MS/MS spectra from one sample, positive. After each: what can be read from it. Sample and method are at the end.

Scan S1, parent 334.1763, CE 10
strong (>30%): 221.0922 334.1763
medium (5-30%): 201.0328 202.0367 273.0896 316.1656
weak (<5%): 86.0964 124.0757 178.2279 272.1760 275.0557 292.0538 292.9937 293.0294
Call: Ion C17H24N3O4+, likely [M+H]+ of C17H23N3O4; structure open.
Assigned peaks: 86.0964 = C5H12N+ | 124.0757 = C7H10NO+ | 202.0367 = C10H6N2O3+• | 221.0922 = C11H13N2O3+ | 272.1760 = C16H22N3O+ | 316.1656 = C17H22N3O3+ | 334.1763 = C17H24N3O4+ (precursor)

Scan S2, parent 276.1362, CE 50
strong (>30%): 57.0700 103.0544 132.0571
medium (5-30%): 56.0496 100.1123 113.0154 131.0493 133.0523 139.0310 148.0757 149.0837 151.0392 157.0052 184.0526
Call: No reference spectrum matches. Tentative formulas, best first: C12H23NO4P+ 0.50. Under C12H23NO4P+: peaks explained: 148.0757 C9H10NO+, 131.0493 C9H7O+, 103.0544 C8H7+, 100.1123 C6H14N+, 57.0700 C4H9+, 56.0496 C3H6N+.

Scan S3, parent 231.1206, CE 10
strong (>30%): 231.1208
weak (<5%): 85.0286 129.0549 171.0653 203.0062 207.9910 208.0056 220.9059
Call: Tentative composition C9H20NaO5+. The call may need more than this one scan.

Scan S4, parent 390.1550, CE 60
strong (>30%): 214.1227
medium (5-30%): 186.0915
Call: The ion is C20H24NO7+.
Assigned peaks: 186.0915 = C12H12NO+ | 214.1227 = C14H16NO+

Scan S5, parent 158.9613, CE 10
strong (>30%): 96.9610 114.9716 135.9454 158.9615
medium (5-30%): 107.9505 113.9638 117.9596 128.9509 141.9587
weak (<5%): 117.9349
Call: Likely inorganic or metal-containing ion.

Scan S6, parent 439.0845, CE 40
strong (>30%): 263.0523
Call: Tentative composition C17H20NaO12+. A better scan would help confirm this.
Assigned peaks: 263.0523 = C11H12NaO6+

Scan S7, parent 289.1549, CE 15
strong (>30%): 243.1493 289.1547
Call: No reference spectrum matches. Tentative formulas, best first: C16H21N2O3+ 0.90. The first would be C16H20N2O3 as [M+H]+. Neutral losses: CH2O2 to 243.1493.

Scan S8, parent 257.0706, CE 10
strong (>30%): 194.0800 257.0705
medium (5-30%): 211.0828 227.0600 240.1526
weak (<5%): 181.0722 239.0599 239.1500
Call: Tentatively 1,3-dimethyl-7-(methylsulfinylmethyl)purine-2,6-dione, Cn1c(=O)c2c(ncn2C[S+](C)[O-])n(C)c1=O (C9H12N4O3S, [M+H]+).
Ranked candidates for C9H12N4O3S [M+H]+: 68% 1,3-dimethyl-7-(methylsulfinylmethyl)purine-2,6-dione, Cn1c(=O)c2c(ncn2C[S+](C)[O-])n(C)c1=O | 32% other
Assigned peaks: 181.0722 = C7H9N4O2+ | 194.0800 = C8H10N4O2+• | 211.0828 = C8H11N4O3+ | 227.0600 = C8H11N4O2S+ | 239.0599 = C9H11N4O2S+ | 257.0705 = C9H13N4O3S+ (precursor)

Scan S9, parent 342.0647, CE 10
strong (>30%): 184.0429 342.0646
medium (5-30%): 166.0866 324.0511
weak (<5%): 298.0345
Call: Tentative composition C14H16NO7S+. Class: Organooxygen compounds.
Assigned peaks: 166.0866 = C9H12NO2+ | 184.0429 = C8H10NO2S+ | 342.0646 = C14H16NO7S+ (precursor)

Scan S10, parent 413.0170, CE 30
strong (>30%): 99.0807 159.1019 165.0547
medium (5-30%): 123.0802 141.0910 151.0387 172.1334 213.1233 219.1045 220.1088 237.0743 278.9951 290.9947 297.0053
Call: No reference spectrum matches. Formula: undetermined. Low-mass fragments fit 172.1334 C9H18NO2+, 159.1019 C8H15O3+, 141.0910 C8H13O2+, 123.0802 C8H11O+, 99.0807 C6H11O+.

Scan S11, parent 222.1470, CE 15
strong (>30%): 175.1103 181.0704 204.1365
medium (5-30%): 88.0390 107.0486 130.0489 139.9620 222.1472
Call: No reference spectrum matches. Formula: undetermined. Neutral losses: H2O to 204.1365. Low-mass fragments fit 88.0390 C3H6NO2+.

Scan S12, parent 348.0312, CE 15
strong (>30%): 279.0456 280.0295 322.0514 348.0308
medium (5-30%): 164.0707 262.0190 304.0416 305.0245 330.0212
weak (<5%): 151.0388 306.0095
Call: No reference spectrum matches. Formula: undetermined. Neutral losses: HNCO to 305.0245, CO2 to 304.0416.

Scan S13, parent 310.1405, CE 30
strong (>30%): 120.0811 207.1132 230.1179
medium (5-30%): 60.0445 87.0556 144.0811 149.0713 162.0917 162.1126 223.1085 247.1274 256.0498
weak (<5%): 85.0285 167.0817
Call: [M+H]+ of C14H19N3O5; probably Ser-Phe-Gly, NC(CO)C(=O)NC(Cc1ccccc1)C(=O)NCC(=O)O or a near isomer. Class: Polypeptides.
Ranked candidates for C14H19N3O5 [M+H]+: 72% Ser-Phe-Gly, NC(CO)C(=O)NC(Cc1ccccc1)C(=O)NCC(=O)O | 28% other
Assigned peaks: 60.0445 = C2H6NO+ | 85.0285 = C4H5O2+ | 87.0556 = C3H7N2O+ | 120.0811 = C8H10N+ | 144.0811 = C10H10N+ | 149.0713 = C8H9N2O+ | 162.0917 = C10H12NO+ | 162.1126 = C7H16NO3+ | 167.0817 = C8H11N2O2+ | 207.1132 = C11H15N2O2+ | 223.1085 = C11H15N2O3+

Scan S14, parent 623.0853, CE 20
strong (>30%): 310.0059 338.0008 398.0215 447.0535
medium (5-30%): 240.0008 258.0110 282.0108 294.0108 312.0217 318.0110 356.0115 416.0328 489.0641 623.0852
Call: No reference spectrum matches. Tentative formulas, best first: C22H27N2O15S2+ 0.13. Neutral losses: C6H8O6 to 447.0535.

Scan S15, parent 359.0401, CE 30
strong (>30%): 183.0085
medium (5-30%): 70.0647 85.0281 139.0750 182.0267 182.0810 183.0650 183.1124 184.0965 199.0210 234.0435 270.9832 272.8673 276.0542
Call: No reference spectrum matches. Formula: undetermined. Neutral losses: C6H8O6 to 183.0085. Low-mass fragments fit 85.0281 C4H5O2+.

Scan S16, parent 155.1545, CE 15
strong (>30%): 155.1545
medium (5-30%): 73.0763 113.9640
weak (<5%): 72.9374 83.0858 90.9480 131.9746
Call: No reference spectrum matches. Formula: undetermined. Low-mass fragments fit 83.0858 C6H11+, 73.0763 C3H9N2+.

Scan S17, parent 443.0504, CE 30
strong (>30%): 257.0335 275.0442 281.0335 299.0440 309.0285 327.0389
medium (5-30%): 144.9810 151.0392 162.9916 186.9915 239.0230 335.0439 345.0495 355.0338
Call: Likely metal adduct ion. A better scan would help confirm this.

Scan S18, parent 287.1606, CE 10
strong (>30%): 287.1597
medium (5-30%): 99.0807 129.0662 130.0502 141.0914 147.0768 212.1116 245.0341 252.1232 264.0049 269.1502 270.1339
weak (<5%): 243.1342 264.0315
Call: Ion C13H23N2O5+, likely [M+H]+ of C13H22N2O5; structure open. Class: Carboxylic acids and derivatives.
Assigned peaks: 99.0807 = C6H11O+ | 129.0662 = C5H9N2O2+ | 130.0502 = C5H8NO3+ | 141.0914 = C8H13O2+ | 147.0768 = C5H11N2O3+ | 243.1342 = C11H19N2O4+ | 252.1232 = C13H18NO4+ | 269.1502 = C13H21N2O4+ | 270.1339 = C13H20NO5+ | 287.1597 = C13H23N2O5+ (precursor)

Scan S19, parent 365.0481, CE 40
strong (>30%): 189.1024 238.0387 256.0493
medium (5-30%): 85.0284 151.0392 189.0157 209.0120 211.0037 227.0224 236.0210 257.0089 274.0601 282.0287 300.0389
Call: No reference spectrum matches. Formula: undetermined. Neutral losses: C6H8O6 to 189.0157. Low-mass fragments fit 85.0284 C4H5O2+.

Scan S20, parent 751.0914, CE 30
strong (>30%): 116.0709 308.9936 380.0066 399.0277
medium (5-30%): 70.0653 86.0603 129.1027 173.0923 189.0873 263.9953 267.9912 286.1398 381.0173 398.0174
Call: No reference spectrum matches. Formula: undetermined. Low-mass fragments fit 173.0923 C7H13N2O3+, 129.1027 C6H13N2O+, 116.0709 C5H10NO2+, 86.0603 C4H8NO+, 70.0653 C4H8N+.

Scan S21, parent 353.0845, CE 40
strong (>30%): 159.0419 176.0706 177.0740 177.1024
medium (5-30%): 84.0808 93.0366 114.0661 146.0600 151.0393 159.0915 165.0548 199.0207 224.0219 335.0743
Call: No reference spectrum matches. Formula: undetermined. Low-mass fragments fit 159.0915 C10H11N2+, 146.0600 C9H8NO+, 114.0661 C4H8N3O+, 84.0808 C5H10N+.

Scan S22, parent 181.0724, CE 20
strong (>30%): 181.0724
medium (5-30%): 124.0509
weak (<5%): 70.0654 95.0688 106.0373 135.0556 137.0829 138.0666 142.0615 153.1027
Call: Likely Theophylline, Cn1c(=O)c2[nH]cnc2n(C)c1=O (C7H8N4O2, [M+H]+). Class: Imidazopyrimidines.
Ranked candidates for C7H8N4O2 [M+H]+: 72% Theophylline, Cn1c(=O)c2[nH]cnc2n(C)c1=O | 9% Paraxanthine, Cn1c(O)nc2ncn(C)c2c1=O | 4% 1,9-dimethyl-3H-purine-2,6-dione, Cn1c(=O)[nH]c2c(ncn2C)c1=O | 15% other
Assigned peaks: 70.0654 = C4H8N+ | 124.0509 = C5H6N3O+ | 137.0829 = C6H9N4+ | 138.0666 = C6H8N3O+ | 142.0615 = C5H8N3O2+ | 181.0724 = C7H9N4O2+ (precursor)

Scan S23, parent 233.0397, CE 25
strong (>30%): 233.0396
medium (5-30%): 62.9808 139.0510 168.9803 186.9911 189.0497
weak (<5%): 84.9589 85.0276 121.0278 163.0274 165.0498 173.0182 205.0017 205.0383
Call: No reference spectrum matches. Formula: undetermined. Neutral losses: CO2 to 189.0497, C2H4O2 to 173.0182.

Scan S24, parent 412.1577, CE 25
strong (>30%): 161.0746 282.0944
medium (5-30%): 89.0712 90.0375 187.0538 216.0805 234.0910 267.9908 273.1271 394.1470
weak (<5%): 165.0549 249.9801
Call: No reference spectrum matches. Formula: undetermined. Neutral losses: H2O to 394.1470. Low-mass fragments fit 89.0712 C3H9N2O+.

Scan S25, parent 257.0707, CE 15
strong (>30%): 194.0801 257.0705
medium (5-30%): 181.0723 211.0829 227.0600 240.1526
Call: Likely 1,3-dimethyl-7-(methylsulfinylmethyl)purine-2,6-dione, Cn1c(=O)c2c(ncn2C[S+](C)[O-])n(C)c1=O (C9H12N4O3S, [M+H]+).
Ranked candidates for C9H12N4O3S [M+H]+: 70% 1,3-dimethyl-7-(methylsulfinylmethyl)purine-2,6-dione, Cn1c(=O)c2c(ncn2C[S+](C)[O-])n(C)c1=O | 30% other
Assigned peaks: 181.0723 = C7H9N4O2+ | 194.0801 = C8H10N4O2+• | 211.0829 = C8H11N4O3+ | 227.0600 = C8H11N4O2S+ | 257.0705 = C9H13N4O3S+ (precursor)

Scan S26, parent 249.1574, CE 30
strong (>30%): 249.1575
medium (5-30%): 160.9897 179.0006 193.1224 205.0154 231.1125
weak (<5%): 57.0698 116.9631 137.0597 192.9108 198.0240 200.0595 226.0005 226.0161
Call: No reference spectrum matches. Formula: undetermined. Low-mass fragments fit 57.0698 C4H9+.

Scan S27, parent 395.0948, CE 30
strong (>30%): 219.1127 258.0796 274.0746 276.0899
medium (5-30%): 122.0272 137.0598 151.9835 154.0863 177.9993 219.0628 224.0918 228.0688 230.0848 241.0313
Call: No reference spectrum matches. Tentative formulas, best first: C14H23N2O7S2+ 0.18. Neutral losses: C6H8O6 to 219.0628. Low-mass fragments fit 154.0863 C8H12NO2+.

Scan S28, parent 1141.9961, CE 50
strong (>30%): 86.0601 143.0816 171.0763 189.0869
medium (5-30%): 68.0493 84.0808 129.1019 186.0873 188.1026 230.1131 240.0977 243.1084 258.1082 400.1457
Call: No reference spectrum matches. Formula: undetermined. Low-mass fragments fit 171.0763 C7H11N2O3+, 143.0816 C6H11N2O2+, 86.0601 C4H8NO+, 84.0808 C5H10N+, 68.0493 C4H6N+.

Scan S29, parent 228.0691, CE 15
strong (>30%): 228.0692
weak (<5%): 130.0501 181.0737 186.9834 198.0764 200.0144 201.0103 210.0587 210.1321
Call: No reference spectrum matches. Formula: undetermined. Neutral losses: H2O to 210.0587. Low-mass fragments fit 130.0501 C5H8NO3+.

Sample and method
Study organism: Homo sapiens
Project: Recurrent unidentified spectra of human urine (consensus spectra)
